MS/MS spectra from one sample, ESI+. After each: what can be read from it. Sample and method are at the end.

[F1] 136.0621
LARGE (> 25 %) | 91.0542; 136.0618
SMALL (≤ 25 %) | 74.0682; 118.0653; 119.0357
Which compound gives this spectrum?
Tentative composition C5H6N5+. RT = 3.3 min

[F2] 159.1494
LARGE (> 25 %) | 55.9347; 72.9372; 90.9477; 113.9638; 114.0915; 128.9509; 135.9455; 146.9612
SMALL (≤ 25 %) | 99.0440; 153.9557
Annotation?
Likely inorganic or metal-containing ion. (p = 0.80). RT = 3.3 min

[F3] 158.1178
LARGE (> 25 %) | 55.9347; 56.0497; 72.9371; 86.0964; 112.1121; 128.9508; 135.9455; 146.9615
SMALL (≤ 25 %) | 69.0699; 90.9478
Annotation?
Composition C8H16NO2+; not identified further. This scan alone may not settle the call. Much of the strong signal is not assigned to this ion. RT = 3.3 min

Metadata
Mass spectrometer: Q Exactive
Run type: blank
Study: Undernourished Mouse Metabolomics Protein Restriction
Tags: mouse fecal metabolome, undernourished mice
